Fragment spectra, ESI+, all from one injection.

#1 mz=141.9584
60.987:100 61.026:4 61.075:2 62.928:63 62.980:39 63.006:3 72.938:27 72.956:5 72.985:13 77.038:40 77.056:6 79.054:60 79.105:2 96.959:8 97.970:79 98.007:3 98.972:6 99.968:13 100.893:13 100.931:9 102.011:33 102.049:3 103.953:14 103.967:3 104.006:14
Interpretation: Reads as inorganic or metal-containing ion. Eluted at 11.1 min.

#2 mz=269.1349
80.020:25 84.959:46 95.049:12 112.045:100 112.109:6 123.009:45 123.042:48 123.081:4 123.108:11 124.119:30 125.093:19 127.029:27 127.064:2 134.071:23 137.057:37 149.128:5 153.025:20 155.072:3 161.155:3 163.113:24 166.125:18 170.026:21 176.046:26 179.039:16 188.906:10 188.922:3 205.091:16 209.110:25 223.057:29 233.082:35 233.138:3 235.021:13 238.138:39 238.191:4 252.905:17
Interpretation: Small ions: 134.071 C7H8N3+. Eluted at 11.2 min.

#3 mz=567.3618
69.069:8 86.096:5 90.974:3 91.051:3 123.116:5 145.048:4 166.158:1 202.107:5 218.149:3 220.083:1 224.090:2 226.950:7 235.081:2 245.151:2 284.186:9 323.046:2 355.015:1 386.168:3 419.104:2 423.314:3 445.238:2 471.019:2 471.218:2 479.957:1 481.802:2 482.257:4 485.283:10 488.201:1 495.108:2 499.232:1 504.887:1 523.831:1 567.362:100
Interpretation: The ion at 284.186 would be the monomer if this is a proton-bound dimer. Small ions: 166.158 C11H20N+, 123.116 C9H15+, 86.096 C5H12N+, 69.069 C5H9+. Possible markers: 86.096 (leucine or isoleucine immonium). Eluted at 11.2 min.

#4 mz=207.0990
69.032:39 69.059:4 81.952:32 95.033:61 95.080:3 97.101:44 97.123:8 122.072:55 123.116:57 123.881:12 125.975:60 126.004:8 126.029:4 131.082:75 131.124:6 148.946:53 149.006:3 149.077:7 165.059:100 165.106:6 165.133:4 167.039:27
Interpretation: Small ions: 123.116 C9H15+, 97.101 C7H13+. Eluted at 11.2 min.

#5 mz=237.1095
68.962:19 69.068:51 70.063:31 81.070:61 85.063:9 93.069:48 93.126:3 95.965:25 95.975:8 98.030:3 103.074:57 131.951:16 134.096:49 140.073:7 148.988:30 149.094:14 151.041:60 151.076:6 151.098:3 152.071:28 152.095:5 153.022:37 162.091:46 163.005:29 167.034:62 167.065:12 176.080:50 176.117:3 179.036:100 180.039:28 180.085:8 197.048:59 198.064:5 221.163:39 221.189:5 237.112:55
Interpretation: Small ions: 134.096 C9H12N+, 93.069 C7H9+, 81.070 C6H9+. Eluted at 11.2 min.

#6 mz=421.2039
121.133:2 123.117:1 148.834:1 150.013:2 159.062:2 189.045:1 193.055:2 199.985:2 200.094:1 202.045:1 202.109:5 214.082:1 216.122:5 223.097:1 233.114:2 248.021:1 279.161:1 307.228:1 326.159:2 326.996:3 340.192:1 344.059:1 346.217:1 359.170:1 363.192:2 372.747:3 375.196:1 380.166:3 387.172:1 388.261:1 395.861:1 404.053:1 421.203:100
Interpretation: Tentative composition C17H34NaO10+. Another ion of the same compound would help confirm this. Eluted at 11.3 min.

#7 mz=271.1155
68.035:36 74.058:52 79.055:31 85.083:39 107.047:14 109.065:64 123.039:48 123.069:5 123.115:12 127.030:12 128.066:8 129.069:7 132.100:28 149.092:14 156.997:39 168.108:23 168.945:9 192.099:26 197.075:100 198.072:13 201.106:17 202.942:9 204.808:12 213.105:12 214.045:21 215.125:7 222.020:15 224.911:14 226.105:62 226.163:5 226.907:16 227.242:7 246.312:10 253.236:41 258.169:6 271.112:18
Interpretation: Small ions: 129.069 C10H9+, 109.065 C7H9O+. Eluted at 11.3 min.

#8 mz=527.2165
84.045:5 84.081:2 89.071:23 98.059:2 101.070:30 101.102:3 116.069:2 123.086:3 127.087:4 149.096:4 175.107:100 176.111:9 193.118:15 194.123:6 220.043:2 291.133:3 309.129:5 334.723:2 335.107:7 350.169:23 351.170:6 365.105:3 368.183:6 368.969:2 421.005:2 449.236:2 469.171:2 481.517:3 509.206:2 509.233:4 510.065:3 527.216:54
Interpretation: Formula candidates: C23H35N4O8S+ (score 0.20, explains 84%); C29H30F3N2O4+ (score 0.11, explains 91%). Small ions: 101.070 C4H9N2O+, 89.071 C3H9N2O+. Eluted at 11.3 min.

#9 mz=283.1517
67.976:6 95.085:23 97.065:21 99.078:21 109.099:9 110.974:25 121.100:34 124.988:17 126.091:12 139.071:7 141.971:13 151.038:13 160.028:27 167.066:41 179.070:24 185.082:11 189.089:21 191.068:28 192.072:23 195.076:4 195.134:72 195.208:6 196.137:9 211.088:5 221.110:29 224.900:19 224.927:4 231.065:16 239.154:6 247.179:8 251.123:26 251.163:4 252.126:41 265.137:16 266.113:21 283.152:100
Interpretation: Losses from the precursor: C6H10O5 to 121.100. Small ions: 97.065 C6H9O+, 95.085 C7H11+. Eluted at 11.3 min.

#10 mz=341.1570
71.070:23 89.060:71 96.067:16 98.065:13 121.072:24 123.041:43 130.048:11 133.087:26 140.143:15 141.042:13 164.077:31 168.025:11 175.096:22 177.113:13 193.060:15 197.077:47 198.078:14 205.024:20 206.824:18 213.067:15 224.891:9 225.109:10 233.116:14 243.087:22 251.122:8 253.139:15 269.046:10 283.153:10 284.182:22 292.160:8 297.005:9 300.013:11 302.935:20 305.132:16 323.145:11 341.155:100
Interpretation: Losses from the precursor: H2O to 323.145. Small ions: 140.143 C9H18N+, 89.060 C4H9O2+. Possible markers: 89.060 (polyethylene glycol unit). Eluted at 11.4 min.

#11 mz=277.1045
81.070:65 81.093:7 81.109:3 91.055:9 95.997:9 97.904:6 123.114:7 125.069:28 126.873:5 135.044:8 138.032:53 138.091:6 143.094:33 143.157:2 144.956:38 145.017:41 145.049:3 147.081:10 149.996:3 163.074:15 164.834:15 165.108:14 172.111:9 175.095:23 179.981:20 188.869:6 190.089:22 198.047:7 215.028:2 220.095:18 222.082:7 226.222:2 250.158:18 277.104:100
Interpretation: Tentative composition C13H18NaO5+. A better scan would help confirm this. Eluted at 11.4 min.

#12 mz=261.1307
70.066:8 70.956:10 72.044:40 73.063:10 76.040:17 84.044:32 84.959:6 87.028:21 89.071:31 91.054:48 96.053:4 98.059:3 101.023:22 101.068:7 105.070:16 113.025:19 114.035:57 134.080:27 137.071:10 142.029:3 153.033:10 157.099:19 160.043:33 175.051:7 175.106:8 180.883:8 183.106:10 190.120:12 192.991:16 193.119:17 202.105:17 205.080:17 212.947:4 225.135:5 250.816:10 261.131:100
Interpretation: Small ions: 137.071 C7H9N2O+, 105.070 C8H9+, 91.054 C7H7+, 89.071 C3H9N2O+, 84.044 C4H6NO+, 76.040 C2H6NO2+, 72.044 C3H6NO+, 70.066 C4H8N+. Possible markers: 91.054 (benzyl or tropylium), 84.044 (glutamate or glutamine fragment). Eluted at 11.5 min.

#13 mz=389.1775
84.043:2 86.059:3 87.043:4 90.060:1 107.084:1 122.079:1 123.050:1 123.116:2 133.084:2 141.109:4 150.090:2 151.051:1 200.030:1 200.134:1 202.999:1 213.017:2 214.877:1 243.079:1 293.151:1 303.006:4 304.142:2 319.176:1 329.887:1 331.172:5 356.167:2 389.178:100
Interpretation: Tentative composition C16H30NaO9+. Another ion of the same compound would help confirm this. Eluted at 11.5 min.

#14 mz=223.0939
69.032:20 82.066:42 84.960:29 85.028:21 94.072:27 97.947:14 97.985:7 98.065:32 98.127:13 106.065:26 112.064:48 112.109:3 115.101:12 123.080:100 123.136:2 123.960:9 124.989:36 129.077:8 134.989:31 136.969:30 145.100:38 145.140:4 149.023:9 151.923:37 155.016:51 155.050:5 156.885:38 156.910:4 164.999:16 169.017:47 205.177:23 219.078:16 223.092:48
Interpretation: Small ions: 145.100 C11H13+, 106.065 C7H8N+, 85.028 C4H5O2+. Eluted at 11.5 min.

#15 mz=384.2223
84.078:3 87.044:100[C4H7O2+] 88.047:6 89.060:21[C4H9O2+] 103.039:22[C4H7O3+] 103.075:7[C5H11O2+] 131.069:7[C6H11O3+] 133.085:9[C6H13O3+] 137.917:4 139.035:2 147.065:4 151.087:5 180.099:2 182.891:2 217.107:4 235.115:2 310.950:4 324.217:2 329.153:3 367.167:2 367.191:3
Interpretation: Tentative composition C16H34NO9+. Eluted at 11.5 min.
Chance of each structure for C16H30O9 [M+NH4]+: 5% O=C(O)CCCOCCOCCOCCOCCOCCCC(=O)O; 4% CC(=O)OCCOCCOCCOCCOCCOCCOC(C)=O; 3% CC(=O)OCCOCCOCCOCCOCCOCCOCC=O (in silico); 88% something else

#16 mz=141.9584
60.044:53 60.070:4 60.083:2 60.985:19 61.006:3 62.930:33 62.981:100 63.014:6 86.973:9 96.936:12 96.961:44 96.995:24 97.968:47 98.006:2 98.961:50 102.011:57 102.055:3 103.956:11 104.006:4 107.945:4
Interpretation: Reads as inorganic or metal-containing ion. A better scan would help confirm this. Eluted at 11.6 min.

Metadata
Sample origin: Homo sapiens
Instrument: 6540 Q-TOF LC/MS
Study design: Human MAIT cells from healthy donors were stimulated for 16 h with cytokines (IL-12/IL-18), anti-CD3/CD28 antibodies or both, and compared with unstimulated cells. The study asks how TCR-dependent and TCR-independent stimulation change the intracellular metabolome.
Treatment: unstimulated control
Time: 16 h
Material: MAIT cells (CD161+ TCR Va7.2+), intracellular extract
Data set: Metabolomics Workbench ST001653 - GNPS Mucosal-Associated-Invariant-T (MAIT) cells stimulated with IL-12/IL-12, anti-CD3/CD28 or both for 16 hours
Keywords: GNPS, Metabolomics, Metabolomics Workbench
